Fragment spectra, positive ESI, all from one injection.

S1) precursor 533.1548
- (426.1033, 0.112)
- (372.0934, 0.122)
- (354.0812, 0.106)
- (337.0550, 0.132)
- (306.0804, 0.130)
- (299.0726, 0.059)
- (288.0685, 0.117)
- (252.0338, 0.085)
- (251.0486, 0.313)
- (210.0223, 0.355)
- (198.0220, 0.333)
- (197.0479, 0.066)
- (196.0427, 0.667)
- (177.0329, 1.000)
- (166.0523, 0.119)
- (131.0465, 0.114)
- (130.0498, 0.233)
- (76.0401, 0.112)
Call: C20H29N4O11S+; most likely C20H28N4O11S as [M+H]+. No structure assigned. Class: Carboxylic acids and derivatives. Retention time: 0.7 min.
Peak assignments: 76.0401 C2H6NO2+ | 130.0498 C5H8NO3+ | 196.0427 C9H10NO2S+ | 198.0220 C8H8NO3S+ | 210.0223 C9H8NO3S+ | 372.0934 C15H18NO10+ (C5H11N3OS lost) | 426.1033 C18H20NO11+ (C2H9N3S lost)

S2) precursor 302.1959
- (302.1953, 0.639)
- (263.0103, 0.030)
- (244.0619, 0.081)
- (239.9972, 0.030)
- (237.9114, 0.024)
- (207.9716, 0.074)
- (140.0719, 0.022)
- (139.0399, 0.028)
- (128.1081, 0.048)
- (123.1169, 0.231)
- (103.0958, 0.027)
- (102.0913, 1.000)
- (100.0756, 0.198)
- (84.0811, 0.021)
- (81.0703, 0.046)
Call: [M+H]+ of C15H27NO5; best candidate, uncertain: CC1(C)CC(OC(=O)CCC(=O)O)CC(C)(C)N1CCO. Retention time: 0.7 min.
Possible structures for C15H27NO5 [M+H]+ (probability): CC1(C)CC(OC(=O)CCC(=O)O)CC(C)(C)N1CCO: 62% | CC1(C)CC(O)CC(C)(C)N1CCOC(=O)CCC(=O)O: 5% | CCON1C(C)(C)CC(OC(=O)CCC(=O)O)CC1(C)C: 4% | CC(O)N1C(C)(C)CC(OC(=O)CCC(=O)O)CC1(C)C: 3% | not listed: 26%
Peak assignments: 81.0703 C6H9+ | 100.0756 C5H10NO+ | 102.0913 C5H12NO+ | 123.1169 C9H15+ (C6H13NO5 lost) | 302.1953 precursor

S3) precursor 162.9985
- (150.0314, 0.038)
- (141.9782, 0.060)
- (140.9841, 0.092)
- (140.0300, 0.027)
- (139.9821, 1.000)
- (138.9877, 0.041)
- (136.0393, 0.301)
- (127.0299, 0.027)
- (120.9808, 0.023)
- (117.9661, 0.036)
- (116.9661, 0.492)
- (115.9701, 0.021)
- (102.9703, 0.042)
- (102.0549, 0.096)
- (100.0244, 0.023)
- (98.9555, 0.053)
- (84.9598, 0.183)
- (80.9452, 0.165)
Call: Likely inorganic or metal-containing ion. Retention time: 0.7 min.

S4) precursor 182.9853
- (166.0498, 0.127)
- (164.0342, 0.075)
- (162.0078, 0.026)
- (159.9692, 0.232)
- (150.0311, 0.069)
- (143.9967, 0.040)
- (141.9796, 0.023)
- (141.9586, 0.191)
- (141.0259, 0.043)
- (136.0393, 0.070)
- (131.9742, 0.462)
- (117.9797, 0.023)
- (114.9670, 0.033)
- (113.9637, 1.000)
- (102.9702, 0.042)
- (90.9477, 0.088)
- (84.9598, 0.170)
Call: Likely inorganic or metal-containing ion. Retention time: 0.8 min.

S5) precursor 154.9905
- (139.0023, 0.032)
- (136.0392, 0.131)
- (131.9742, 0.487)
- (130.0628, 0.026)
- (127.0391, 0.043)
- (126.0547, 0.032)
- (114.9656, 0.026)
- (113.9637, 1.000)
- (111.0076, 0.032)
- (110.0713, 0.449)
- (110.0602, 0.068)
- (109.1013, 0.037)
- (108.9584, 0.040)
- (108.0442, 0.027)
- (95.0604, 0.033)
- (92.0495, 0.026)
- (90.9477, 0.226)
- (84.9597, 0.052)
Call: Likely inorganic or metal-containing ion. Retention time: 0.8 min.

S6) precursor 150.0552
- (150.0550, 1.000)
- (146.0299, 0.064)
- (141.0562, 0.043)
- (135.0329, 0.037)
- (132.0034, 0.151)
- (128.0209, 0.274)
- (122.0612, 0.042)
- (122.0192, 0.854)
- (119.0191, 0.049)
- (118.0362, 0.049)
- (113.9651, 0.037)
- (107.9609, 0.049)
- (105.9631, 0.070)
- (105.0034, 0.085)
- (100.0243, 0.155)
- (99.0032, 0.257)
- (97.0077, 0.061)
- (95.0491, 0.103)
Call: Ion formula probably C8H8NO2+. This scan alone may not settle the call. Retention time: 0.8 min.

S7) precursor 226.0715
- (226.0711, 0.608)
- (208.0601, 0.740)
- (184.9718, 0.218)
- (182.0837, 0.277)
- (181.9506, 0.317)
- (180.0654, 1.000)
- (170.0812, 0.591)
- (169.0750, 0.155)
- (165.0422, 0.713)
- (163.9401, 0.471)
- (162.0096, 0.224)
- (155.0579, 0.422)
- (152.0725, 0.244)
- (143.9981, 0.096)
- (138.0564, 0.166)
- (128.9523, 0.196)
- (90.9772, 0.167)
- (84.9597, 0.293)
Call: C10H12NO5+; most likely C10H11NO5 as [M+H]+. No structure assigned. Retention time: 0.8 min.
Peak assignments: 155.0579 C7H9NO3+• | 165.0422 C8H7NO3+• | 170.0812 C8H12NO3+ (C2O2 lost) | 180.0654 C9H10NO3+ (CH2O2 lost) | 208.0601 C10H10NO4+ (H2O lost) | 226.0711 precursor

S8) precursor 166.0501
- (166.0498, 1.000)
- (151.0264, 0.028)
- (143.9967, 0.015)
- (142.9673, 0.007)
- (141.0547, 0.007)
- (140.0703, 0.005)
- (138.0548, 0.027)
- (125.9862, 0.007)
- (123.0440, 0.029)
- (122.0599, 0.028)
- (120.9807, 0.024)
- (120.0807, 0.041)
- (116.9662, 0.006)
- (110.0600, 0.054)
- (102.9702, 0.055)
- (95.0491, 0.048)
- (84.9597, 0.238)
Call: Probably not a sample metabolite as such: calcium adduct ion, CaC2H12N3O3+. Retention time: 0.8 min.

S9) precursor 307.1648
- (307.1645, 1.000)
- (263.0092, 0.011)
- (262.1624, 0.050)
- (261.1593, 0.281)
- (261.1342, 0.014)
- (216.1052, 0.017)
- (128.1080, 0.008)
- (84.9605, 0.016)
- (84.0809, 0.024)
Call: Ion formula probably C16H23N2O4+. This scan alone may not settle the call. Retention time: 0.8 min.
Peak assignments: 84.0809 C5H10N+ | 261.1593 C15H21N2O2+ (CH2O2 lost) | 307.1645 precursor

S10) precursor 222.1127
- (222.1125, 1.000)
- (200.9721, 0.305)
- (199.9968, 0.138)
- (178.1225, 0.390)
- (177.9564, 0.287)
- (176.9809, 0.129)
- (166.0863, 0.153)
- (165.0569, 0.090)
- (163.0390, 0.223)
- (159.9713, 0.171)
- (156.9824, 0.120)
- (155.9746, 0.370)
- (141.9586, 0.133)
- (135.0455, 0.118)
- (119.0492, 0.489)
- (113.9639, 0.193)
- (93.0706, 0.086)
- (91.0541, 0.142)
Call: Ion formula C12H16NO3+; adduct and structure open. Retention time: 0.8 min.

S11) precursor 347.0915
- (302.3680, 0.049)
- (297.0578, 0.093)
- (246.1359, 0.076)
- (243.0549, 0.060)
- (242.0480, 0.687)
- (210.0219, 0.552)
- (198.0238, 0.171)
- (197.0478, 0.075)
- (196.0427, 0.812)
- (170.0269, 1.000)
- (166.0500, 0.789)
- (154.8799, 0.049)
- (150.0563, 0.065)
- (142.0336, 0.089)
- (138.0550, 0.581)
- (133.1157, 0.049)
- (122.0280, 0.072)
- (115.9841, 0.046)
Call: C13H19N2O7S+; most likely C13H18N2O7S as [M+H]+. No structure assigned. Retention time: 0.8 min.
Peak assignments: 122.0280 C3H8NO2S+ | 138.0550 C7H8NO2+ | 166.0500 C8H8NO3+ (C5H11NO4S lost) | 170.0269 C7H8NO2S+ (C6H11NO5 lost) | 196.0427 C9H10NO2S+ (C4H9NO5 lost) | 198.0238 C11H6N2S+• | 210.0219 C9H8NO3S+ (C4H11NO4 lost) | 242.0480 C10H12NO4S+ (C3H7NO3 lost)

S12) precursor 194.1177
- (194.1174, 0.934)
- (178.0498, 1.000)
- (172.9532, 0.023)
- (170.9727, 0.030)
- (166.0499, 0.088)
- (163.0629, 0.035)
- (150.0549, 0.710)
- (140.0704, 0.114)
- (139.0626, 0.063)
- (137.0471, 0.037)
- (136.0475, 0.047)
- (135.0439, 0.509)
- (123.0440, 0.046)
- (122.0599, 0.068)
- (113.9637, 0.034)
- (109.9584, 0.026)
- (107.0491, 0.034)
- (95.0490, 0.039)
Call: Ion formula C11H16NO2+; adduct and structure open. Retention time: 0.8 min.
Peak assignments: 122.0599 C7H8NO+ (C4H8O lost) | 123.0440 C7H7O2+ (C4H9N lost) | 135.0439 C8H7O2+ (C3H9N lost) | 140.0704 C7H10NO2+ (C4H6 lost) | 150.0549 C8H8NO2+ (C3H8 lost) | 194.1174 precursor

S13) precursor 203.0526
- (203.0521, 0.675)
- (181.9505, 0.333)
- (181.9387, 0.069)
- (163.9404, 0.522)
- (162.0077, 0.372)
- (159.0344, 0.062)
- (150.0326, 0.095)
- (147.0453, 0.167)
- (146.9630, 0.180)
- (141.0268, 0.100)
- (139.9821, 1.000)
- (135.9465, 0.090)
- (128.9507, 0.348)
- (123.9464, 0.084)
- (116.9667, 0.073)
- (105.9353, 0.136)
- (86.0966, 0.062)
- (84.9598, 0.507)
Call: Ion formula probably C6H12NaO6+. The call may need more than this one scan. Much of the strong signal is not assigned to this ion. Retention time: 0.8 min.

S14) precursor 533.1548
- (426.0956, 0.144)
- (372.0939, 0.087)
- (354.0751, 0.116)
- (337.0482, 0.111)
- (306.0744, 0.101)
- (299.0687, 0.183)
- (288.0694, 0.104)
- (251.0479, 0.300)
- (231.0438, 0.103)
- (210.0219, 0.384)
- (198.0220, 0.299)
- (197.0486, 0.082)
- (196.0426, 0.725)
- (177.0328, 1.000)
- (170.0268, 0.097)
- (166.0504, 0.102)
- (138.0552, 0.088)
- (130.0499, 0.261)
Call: C20H29N4O11S+; most likely C20H28N4O11S as [M+H]+. No structure assigned. Retention time: 0.8 min.
Peak assignments: 130.0499 C5H8NO3+ | 138.0552 C7H8NO2+ | 166.0504 C8H8NO3+ | 170.0268 C7H8NO2S+ | 196.0426 C9H10NO2S+ | 198.0220 C8H8NO3S+ | 210.0219 C9H8NO3S+ | 288.0694 C15H14NO3S+ | 299.0687 C12H15N2O5S+ | 306.0744 C10H16N3O6S+ | 337.0482 C14H13N2O6S+ (C6H16N2O5 lost) | 354.0751 C14H16N3O6S+ (C6H13NO5 lost) | 372.0939 C15H18NO10+ (C5H11N3OS lost) | 426.0956 C17H20N3O8S+ (C3H9NO3 lost)

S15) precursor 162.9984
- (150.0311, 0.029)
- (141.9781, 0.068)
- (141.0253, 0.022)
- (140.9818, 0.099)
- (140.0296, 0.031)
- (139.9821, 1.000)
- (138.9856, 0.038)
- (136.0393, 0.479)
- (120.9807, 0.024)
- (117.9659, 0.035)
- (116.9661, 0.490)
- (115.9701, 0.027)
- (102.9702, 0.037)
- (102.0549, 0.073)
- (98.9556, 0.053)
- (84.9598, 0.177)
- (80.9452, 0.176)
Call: Likely inorganic or metal-containing ion. Retention time: 0.8 min.

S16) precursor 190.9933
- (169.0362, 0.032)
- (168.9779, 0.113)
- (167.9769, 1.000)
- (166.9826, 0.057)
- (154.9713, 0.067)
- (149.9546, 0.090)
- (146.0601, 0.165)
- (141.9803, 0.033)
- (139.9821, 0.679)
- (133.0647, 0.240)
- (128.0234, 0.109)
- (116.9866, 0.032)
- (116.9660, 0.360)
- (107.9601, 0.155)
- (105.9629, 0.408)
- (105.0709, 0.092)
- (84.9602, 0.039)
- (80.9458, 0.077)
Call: Likely inorganic or metal-containing ion. Retention time: 0.8 min.

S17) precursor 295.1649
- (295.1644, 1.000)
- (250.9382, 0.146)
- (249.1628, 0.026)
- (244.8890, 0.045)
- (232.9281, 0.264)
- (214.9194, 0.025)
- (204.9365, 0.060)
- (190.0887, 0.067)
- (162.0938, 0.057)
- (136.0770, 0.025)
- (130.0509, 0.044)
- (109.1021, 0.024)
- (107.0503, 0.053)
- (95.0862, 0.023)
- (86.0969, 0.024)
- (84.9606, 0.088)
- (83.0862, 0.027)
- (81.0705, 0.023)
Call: Ion formula probably C15H23N2O4+. This scan alone may not settle the call. Retention time: 0.9 min.

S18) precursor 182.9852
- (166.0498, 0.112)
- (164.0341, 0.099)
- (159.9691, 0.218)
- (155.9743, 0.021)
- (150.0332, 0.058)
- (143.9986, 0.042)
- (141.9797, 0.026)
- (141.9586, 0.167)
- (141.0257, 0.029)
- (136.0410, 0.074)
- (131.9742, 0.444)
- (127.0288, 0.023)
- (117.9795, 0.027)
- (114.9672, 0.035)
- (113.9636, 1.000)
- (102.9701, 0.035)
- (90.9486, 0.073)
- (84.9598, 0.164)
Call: Likely inorganic or metal-containing ion. Retention time: 0.9 min.

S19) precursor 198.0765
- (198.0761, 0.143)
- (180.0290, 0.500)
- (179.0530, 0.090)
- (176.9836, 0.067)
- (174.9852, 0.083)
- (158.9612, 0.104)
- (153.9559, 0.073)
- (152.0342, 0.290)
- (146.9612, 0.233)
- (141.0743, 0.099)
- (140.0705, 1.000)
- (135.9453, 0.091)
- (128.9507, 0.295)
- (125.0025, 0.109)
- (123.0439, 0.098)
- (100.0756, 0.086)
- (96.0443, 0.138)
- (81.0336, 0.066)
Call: Ion formula probably C9H12NO4+. This scan alone may not settle the call. Retention time: 0.9 min.
Peak assignments: 81.0336 C5H5O+ (C4H7NO3 lost) | 96.0443 C5H6NO+ (C4H6O3 lost) | 100.0756 C5H10NO+ (C4H2O3 lost) | 123.0439 C7H7O2+ (C2H5NO2 lost) | 140.0705 C7H10NO2+ (C2H2O2 lost) | 152.0342 C7H6NO3+ (C2H6O lost) | 198.0761 precursor

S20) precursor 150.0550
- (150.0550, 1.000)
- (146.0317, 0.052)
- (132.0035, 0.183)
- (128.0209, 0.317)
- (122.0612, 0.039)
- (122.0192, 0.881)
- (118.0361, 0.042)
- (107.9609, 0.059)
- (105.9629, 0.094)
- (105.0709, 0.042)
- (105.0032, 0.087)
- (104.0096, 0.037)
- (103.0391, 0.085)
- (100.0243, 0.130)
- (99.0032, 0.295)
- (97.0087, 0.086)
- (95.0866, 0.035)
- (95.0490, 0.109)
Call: Ion formula C8H8NO2+; adduct and structure open. Possibly formed in the source. Retention time: 0.9 min.

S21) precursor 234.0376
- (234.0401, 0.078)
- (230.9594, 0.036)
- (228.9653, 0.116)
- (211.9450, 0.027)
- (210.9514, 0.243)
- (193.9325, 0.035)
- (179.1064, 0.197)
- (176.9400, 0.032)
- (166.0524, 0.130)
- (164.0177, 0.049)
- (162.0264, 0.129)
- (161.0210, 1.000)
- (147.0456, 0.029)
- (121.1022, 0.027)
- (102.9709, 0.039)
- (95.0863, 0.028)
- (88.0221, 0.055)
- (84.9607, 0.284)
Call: Ion formula C9H9NNaO5+; adduct and structure open. This ion alone may not settle the call. Much of the strong signal is not assigned to this ion. Retention time: 0.9 min.

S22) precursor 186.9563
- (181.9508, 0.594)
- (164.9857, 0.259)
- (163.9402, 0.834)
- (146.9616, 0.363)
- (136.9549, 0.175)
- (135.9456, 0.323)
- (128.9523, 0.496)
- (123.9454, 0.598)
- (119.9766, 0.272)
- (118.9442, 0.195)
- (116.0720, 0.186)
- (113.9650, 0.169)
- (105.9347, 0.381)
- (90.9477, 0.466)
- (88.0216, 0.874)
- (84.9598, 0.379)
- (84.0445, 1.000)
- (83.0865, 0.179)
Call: Likely inorganic or metal-containing ion. Retention time: 0.9 min.

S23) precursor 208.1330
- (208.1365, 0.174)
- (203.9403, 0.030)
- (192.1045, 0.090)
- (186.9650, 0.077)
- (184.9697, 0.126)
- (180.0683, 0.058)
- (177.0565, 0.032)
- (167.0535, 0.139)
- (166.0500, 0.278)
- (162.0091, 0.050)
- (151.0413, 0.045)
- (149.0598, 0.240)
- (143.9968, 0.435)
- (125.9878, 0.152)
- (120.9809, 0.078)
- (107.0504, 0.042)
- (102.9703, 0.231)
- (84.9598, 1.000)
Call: Ion formula probably C12H18NO2+. Much of the strong signal is not assigned to this ion. Retention time: 0.9 min.

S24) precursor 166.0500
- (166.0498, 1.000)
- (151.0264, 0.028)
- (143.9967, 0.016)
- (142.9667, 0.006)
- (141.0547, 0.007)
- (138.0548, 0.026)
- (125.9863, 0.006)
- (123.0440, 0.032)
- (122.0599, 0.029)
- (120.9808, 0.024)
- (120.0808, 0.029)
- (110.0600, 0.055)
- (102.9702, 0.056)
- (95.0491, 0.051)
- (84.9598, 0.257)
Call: Ion formula C8H8NO3+; adduct and structure open. Possibly formed in the source. Retention time: 0.9 min.

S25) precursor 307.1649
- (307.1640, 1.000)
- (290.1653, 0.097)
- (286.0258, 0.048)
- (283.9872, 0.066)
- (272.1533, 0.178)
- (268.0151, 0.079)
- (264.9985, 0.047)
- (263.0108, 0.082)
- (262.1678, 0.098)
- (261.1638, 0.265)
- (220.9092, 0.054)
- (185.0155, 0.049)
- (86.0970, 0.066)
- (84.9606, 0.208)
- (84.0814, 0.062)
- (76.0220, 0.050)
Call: Ion formula probably C16H23N2O4+. This scan alone may not settle the call. Retention time: 0.9 min.

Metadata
Organism or sample type: Zea mays
Mass spectrometer: Q-Exactive
Preparation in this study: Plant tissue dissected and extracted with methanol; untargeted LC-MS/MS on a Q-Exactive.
Treatment: untreated control
Extract: methanol
Material: corn plant tissue
Project: Corn-Bacillus Interaction V
